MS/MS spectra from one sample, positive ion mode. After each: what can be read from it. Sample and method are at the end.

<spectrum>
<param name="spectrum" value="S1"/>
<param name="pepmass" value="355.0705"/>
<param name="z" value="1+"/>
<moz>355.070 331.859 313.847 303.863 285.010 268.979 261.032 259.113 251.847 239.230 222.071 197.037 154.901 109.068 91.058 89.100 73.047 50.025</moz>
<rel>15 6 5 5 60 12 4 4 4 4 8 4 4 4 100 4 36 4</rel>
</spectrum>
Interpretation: Reads as siloxane background ion. Estimated probability 0.95. Observed at 15.7 min.

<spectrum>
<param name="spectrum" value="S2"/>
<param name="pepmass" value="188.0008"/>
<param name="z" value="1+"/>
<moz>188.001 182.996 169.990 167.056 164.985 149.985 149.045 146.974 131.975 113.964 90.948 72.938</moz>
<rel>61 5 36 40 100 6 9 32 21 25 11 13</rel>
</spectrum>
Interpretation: Reads as siloxane background ion. Estimated probability 0.95. Observed at 15.3 min.

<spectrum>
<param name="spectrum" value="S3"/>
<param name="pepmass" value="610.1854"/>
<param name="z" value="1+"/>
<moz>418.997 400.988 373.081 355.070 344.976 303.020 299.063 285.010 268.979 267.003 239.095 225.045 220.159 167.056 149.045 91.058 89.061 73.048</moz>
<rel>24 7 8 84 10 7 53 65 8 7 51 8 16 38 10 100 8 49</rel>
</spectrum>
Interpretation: Reads as siloxane background ion. Estimated probability 0.95. Observed at 15.2 min.

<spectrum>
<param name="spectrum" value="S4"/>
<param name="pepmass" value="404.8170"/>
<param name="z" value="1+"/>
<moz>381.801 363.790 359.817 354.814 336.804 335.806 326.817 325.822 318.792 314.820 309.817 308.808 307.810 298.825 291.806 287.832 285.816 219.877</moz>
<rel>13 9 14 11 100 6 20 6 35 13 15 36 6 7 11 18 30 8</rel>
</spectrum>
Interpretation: Reads as inorganic or metal-containing ion. Estimated probability 0.80. Observed at 15.3 min.

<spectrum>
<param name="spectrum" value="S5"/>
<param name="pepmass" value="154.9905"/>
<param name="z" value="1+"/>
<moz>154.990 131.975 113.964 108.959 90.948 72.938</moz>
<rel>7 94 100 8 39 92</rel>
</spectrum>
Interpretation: Reads as inorganic or metal-containing ion. Estimated probability 0.80. Observed at 14.4 min.

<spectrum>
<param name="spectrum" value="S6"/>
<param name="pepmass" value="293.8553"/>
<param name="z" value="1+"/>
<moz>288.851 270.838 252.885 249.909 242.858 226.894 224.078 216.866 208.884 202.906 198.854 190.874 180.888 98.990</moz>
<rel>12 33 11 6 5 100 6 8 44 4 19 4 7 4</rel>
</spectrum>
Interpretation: Reads as inorganic or metal-containing ion. Estimated probability 0.80. Observed at 15.5 min.

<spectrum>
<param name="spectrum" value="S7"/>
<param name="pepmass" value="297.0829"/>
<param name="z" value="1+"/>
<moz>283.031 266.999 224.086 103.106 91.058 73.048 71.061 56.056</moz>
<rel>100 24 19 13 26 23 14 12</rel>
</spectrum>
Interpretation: Reads as iron adduct ion (FeC10H25O4S+). Estimated probability 0.68. Observed at 14.7 min.

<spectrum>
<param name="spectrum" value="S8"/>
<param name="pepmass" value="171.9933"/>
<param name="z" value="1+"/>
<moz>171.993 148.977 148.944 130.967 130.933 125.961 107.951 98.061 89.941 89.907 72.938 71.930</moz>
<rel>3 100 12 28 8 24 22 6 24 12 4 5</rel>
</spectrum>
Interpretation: Reads as inorganic or metal-containing ion. Estimated probability 0.80. Observed at 15.2 min.

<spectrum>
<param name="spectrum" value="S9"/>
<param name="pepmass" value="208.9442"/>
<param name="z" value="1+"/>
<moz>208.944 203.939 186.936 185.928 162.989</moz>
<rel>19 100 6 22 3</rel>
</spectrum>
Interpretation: Reads as inorganic or metal-containing ion. Estimated probability 0.80. Observed at 15.2 min.

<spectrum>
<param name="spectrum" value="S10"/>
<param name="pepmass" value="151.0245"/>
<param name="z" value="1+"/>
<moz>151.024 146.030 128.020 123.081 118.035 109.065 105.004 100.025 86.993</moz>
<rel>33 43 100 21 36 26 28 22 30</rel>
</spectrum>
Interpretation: No annotation. Observed at 15.0 min.

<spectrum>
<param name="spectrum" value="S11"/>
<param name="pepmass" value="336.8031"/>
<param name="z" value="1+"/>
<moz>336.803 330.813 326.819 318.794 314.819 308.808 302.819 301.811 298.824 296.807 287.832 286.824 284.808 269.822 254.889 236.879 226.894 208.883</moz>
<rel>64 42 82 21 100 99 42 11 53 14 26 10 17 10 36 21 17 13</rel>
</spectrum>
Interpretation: Reads as inorganic or metal-containing ion. Estimated probability 0.80. Observed at 15.3 min.

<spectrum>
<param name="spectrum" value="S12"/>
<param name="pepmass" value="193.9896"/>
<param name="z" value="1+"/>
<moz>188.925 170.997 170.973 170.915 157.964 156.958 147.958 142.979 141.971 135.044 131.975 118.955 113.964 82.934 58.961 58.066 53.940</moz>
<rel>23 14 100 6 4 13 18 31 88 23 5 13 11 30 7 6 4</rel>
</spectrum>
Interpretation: Reads as inorganic or metal-containing ion. Estimated probability 0.80. Observed at 15.7 min.

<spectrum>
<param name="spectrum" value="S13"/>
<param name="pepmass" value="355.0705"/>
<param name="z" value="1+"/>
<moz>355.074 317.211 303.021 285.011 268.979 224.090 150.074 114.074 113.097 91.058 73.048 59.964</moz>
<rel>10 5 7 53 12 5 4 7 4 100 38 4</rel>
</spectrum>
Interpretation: Reads as siloxane background ion. Estimated probability 0.95. Observed at 14.7 min.

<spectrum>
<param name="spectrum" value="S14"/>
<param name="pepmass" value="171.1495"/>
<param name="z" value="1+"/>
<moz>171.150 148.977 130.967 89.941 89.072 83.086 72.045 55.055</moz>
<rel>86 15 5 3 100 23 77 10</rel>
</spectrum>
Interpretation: C9H19N2O+; most likely C9H18N2O as [M+H]+. No structure assigned. Estimated probability 0.90. Observed at 14.3 min.
Assigned peaks: 55.055 C4H7+; 72.045 C3H6NO+; 83.086 C6H11+; 89.072 C3H9N2O+; 171.150 C9H19N2O+ (precursor)
Possible structures for C9H18N2O [M+H]+ (probability): 3-Cyclohexyl-1,1-dimethylurea, CN(C)C(=O)NC1CCCCC1, p=24%; something else, p=76%

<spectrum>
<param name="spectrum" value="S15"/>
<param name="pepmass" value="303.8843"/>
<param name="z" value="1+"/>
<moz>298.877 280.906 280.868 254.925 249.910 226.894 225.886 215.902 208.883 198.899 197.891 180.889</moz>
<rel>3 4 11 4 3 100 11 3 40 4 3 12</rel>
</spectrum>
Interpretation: Reads as inorganic or metal-containing ion. Estimated probability 0.80. Observed at 15.6 min.

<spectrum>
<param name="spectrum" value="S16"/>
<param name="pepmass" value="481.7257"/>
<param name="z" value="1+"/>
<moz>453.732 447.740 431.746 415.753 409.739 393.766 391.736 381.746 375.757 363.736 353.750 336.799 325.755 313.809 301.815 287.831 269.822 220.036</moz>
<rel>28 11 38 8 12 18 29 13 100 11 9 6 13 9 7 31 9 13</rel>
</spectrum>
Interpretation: Reads as inorganic or metal-containing ion. Estimated probability 0.80. Observed at 15.3 min.

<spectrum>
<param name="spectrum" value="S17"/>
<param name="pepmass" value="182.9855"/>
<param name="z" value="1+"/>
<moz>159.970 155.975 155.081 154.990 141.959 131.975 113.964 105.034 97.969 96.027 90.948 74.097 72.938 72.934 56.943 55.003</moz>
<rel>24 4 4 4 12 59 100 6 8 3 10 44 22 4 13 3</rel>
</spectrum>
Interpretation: Reads as inorganic or metal-containing ion. Estimated probability 0.80. Observed at 14.8 min.

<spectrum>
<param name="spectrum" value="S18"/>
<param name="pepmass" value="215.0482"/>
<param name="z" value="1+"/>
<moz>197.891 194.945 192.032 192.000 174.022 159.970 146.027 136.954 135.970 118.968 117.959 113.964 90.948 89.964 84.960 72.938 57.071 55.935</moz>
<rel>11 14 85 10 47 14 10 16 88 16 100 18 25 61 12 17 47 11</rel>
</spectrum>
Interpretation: Reads as iron adduct ion (FeC7H15N2O2+). Estimated probability 0.92. Observed at 15.3 min.

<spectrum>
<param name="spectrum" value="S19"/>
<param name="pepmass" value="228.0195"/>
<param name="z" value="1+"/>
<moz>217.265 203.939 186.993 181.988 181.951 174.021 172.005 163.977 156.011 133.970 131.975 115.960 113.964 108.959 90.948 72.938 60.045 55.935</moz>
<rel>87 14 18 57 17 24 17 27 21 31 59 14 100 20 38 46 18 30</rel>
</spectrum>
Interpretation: Reads as inorganic or metal-containing ion. Estimated probability 0.80. Observed at 15.5 min.

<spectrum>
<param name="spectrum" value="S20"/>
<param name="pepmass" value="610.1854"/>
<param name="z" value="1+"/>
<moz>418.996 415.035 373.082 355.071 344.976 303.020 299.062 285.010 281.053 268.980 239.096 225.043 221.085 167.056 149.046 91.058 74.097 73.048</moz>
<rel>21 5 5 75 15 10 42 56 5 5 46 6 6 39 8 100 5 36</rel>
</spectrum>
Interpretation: Reads as siloxane background ion. Estimated probability 0.95. Observed at 14.9 min.

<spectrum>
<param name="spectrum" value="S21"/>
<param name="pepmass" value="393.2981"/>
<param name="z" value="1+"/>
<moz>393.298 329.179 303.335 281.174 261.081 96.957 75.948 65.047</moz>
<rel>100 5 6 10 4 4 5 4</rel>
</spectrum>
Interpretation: [M+Na]+ of C22H42O4; best candidate, uncertain: Di(2-ethylhexyl) adipate, CCCCC(CC)COC(=O)CCCCC(=O)OCC(CC)CCCC. Observed at 14.4 min.

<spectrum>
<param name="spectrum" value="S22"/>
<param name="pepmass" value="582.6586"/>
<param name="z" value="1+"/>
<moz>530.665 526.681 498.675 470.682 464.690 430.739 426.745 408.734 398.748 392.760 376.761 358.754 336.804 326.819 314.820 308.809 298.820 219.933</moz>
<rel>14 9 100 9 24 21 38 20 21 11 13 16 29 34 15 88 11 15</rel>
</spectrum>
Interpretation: Reads as inorganic or metal-containing ion. Estimated probability 0.80. Observed at 15.3 min.

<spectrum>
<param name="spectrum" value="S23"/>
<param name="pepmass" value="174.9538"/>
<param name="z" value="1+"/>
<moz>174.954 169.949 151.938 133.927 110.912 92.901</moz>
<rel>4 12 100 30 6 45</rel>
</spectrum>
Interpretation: Reads as inorganic or metal-containing ion. Estimated probability 0.80. Observed at 15.6 min.

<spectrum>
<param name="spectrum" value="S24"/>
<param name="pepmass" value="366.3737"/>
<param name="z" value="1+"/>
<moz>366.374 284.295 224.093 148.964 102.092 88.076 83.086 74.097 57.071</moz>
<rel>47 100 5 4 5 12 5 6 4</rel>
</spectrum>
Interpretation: Tentatively N-cyclohexyloctadecanamide, CCCCCCCCCCCCCCCCCC(=O)NC1CCCCC1 or a related isomer (C24H47NO, [M+H]+). Estimated probability 0.70. Observed at 14.9 min.
Assigned peaks: 57.071 C4H9+; 74.097 C4H12N+; 83.086 C6H11+; 88.076 C4H10NO+; 102.092 C5H12NO+; 284.295 C18H38NO+; 366.374 C24H48NO+ (precursor)
Possible structures for C24H47NO [M+H]+ (probability): N-cyclohexyloctadecanamide, CCCCCCCCCCCCCCCCCC(=O)NC1CCCCC1, p=70%; something else, p=30%

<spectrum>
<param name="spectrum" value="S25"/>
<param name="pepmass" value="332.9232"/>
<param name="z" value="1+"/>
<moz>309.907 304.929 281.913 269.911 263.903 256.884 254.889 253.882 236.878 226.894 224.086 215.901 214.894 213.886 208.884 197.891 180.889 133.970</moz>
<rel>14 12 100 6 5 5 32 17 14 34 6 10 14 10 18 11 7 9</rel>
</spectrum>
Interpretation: Reads as inorganic or metal-containing ion. Estimated probability 0.80. Observed at 15.4 min.

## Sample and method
Acquired on: Q Exactive HF
Preparation in this study: Methanol extract or standards injected on Kinetex C18 micro-flow column (150x1 mm) with water/acetonitrile 0.1% formic acid gradient; post-column ammonium acetate make-up and chymotrypsin infusion; Q Exactive HF, positive mode.
Run type: standard
Title: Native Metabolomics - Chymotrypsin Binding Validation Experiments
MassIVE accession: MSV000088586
